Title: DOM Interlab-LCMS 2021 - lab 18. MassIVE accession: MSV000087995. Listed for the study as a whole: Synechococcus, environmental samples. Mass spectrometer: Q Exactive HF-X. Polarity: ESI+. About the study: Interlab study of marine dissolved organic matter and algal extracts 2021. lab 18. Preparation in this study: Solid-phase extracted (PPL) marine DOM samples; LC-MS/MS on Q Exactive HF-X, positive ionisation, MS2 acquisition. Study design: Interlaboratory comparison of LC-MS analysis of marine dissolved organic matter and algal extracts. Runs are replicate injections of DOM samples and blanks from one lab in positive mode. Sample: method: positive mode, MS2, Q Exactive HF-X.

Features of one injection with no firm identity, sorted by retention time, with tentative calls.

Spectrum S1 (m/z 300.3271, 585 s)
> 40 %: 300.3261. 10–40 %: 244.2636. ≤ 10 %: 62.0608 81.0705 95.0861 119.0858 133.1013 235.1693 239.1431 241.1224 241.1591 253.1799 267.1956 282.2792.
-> Precursor loses C4H8 to 244.2636. Fragments with one fitting formula: 95.0861 C7H11+, 81.0705 C6H9+, 62.0608 C2H8NO+. No formula scored well. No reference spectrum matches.

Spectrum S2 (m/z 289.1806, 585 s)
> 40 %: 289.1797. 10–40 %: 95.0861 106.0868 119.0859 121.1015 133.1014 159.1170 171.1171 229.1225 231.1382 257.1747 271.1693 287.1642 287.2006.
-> Likely formula C18H24O3 ([M+H]+, ion C18H25O3+). (p = 0.83).
Peaks:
- 289.1797 C18H25O3+ (precursor)
- 271.1693 C18H23O2+ loss of H2O
- 231.1382 C15H19O2+ loss of C3H6O
- 229.1225 C15H17O2+ loss of C3H8O
- 171.1171 C13H15+
- 159.1170 C12H15+
- 133.1014 C10H13+
- 121.1015 C9H13+
- 119.0859 C9H11+
- 95.0861 C7H11+

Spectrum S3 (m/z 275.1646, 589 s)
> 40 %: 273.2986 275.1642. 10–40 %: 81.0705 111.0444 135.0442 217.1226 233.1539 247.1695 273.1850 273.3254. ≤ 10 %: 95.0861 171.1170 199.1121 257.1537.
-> Ion formula probably C15H24NaO3+. Another ion of the same compound would help confirm this.

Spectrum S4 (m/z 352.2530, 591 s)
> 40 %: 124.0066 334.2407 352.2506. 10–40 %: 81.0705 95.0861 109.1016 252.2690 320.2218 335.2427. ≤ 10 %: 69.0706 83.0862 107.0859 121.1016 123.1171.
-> Candidate ion formulas, none certain: C17H38NO4S+ 0.89. The first would be C17H37NO4S as [M+H]+. Under C17H38NO4S+: peaks explained: 334.2407 C17H36NO3S+, 252.2690 C17H34N+, 124.0066 C2H6NO3S+, 123.1171 C9H15+, 121.1016 C9H13+, 109.1016 C8H13+, 107.0859 C8H11+, 95.0861 C7H11+, 83.0862 C6H11+, 81.0705 C6H9+, 69.0706 C5H9+. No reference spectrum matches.

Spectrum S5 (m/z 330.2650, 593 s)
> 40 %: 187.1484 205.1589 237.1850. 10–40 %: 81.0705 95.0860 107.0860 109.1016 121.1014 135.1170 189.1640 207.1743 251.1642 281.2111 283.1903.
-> Likely formula C18H32O4 ([M+NH4]+, ion C18H36NO4+). (p = 0.85).
Peaks:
- 281.2111 C17H29O3+ loss of CH7NO
- 237.1850 C15H25O2+ loss of C3H11NO2
- 135.1170 C10H15+
- 121.1014 C9H13+
- 109.1016 C8H13+
- 107.0860 C8H11+
- 95.0860 C7H11+
- 81.0705 C6H9+

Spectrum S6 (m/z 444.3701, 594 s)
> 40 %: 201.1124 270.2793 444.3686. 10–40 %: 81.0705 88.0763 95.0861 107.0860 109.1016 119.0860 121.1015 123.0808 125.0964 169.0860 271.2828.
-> Ion formula probably C25H50NO5+. (p = 0.59).
Peaks:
- 444.3686 C25H50NO5+ (precursor)
- 270.2793 C17H36NO+
- 201.1124 C10H17O4+
- 169.0860 C9H13O3+
- 125.0964 C8H13O+
- 123.0808 C8H11O+
- 121.1015 C9H13+
- 119.0860 C9H11+
- 109.1016 C8H13+
- 107.0860 C8H11+
- 95.0861 C7H11+
- 88.0763 C4H10NO+
- 81.0705 C6H9+

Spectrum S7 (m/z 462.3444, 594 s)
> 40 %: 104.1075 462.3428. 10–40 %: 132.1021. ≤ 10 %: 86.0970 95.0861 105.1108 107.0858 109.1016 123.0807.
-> [M+H]+ of C24H47NO7; a weak lead is LDGCC 14:0, CCCCCCCCCCCCCC(=O)OCC(O)COC(OCC[N+](C)(C)C)C(=O)[O-] or something close to it. (p = 0.64).
Chance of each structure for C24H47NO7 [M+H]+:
- LDGCC 14:0, CCCCCCCCCCCCCC(=O)OCC(O)COC(OCC[N+](C)(C)C)C(=O)[O-], p=0.43
- something else, p=0.57
Peaks:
- 462.3428 C24H48NO7+ (precursor)
- 132.1021 C6H14NO2+
- 104.1075 C5H14NO+
- 86.0970 C5H12N+

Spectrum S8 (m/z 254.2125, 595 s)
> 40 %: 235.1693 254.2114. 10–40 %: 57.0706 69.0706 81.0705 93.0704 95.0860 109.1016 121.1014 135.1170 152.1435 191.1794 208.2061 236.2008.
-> Ion formula C15H28NO2+; adduct and structure open. (p = 1.00).
Peaks:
- 254.2114 C15H28NO2+ (precursor)
- 236.2008 C15H26NO+ loss of H2O
- 208.2061 C14H26N+ loss of CH2O2
- 191.1794 C14H23+ loss of CH5NO2
- 152.1435 C10H18N+
- 135.1170 C10H15+
- 121.1014 C9H13+
- 109.1016 C8H13+
- 95.0860 C7H11+
- 93.0704 C7H9+
- 81.0705 C6H9+
- 69.0706 C5H9+
- 57.0706 C4H9+

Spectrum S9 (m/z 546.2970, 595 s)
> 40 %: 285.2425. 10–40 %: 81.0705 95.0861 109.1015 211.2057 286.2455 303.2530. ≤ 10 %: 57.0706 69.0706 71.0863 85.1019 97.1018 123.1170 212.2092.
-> A weak lead: SQMG 14:0, C23H44O11S, [M+NH4]+. (p = 0.64).
Peaks:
- 303.2530 C17H35O4+
- 285.2425 C17H33O3+
- 211.2057 C14H27O+
- 123.1170 C9H15+
- 109.1015 C8H13+
- 97.1018 C7H13+
- 95.0861 C7H11+
- 85.1019 C6H13+
- 81.0705 C6H9+
- 71.0863 C5H11+
- 69.0706 C5H9+
- 57.0706 C4H9+

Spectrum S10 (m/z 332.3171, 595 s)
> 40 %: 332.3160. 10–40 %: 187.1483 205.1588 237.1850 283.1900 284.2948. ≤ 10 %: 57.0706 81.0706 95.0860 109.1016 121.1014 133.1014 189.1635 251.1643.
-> Ion formula probably C19H42NO3+. The call may need more than this one scan.

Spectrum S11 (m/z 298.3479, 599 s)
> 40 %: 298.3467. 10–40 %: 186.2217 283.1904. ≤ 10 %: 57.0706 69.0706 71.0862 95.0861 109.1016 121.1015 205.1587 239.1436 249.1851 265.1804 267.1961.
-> Ion formula probably C20H44N+.

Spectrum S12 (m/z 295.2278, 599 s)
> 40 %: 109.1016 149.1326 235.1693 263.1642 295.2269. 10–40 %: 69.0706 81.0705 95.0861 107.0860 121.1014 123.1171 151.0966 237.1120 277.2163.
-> Ion formula C18H31O3+; adduct and structure open. (p = 1.00).
Peaks:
- 295.2269 C18H31O3+ (precursor)
- 277.2163 C18H29O2+ loss of H2O
- 235.1693 C15H23O2+ loss of C3H8O
- 149.1326 C11H17+
- 123.1171 C9H15+
- 121.1014 C9H13+
- 109.1016 C8H13+
- 107.0860 C8H11+
- 95.0861 C7H11+
- 81.0705 C6H9+
- 69.0706 C5H9+

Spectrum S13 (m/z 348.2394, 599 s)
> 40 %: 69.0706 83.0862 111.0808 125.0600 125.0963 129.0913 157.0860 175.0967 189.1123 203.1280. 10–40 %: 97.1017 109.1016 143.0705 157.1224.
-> Likely formula C17H30O6 ([M+NH4]+, ion C17H34NO6+). (p = 0.71).
Peaks:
- 203.1280 C10H19O4+
- 189.1123 C9H17O4+
- 175.0967 C8H15O4+
- 157.1224 C9H17O2+
- 157.0860 C8H13O3+
- 143.0705 C7H11O3+
- 129.0913 C7H13O2+
- 125.0963 C8H13O+
- 125.0600 C7H9O2+
- 111.0808 C7H11O+
- 109.1016 C8H13+
- 97.1017 C7H13+
- 83.0862 C6H11+
- 69.0706 C5H9+

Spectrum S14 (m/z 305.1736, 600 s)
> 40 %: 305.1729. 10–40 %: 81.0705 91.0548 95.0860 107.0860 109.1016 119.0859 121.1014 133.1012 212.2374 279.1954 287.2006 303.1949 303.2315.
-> Ion formula probably C16H26NaO4+. (p = 0.57).
Peaks:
- 305.1729 C16H26NaO4+ (precursor)
- 133.1012 C10H13+
- 121.1014 C9H13+
- 119.0859 C9H11+
- 109.1016 C8H13+
- 107.0860 C8H11+
- 95.0860 C7H11+
- 91.0548 C7H7+
- 81.0705 C6H9+

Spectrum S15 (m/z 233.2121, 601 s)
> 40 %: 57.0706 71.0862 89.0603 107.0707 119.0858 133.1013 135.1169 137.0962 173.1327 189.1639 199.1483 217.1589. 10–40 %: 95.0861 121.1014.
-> Ion formula probably C13H29O3+. The call may need more than this one scan.
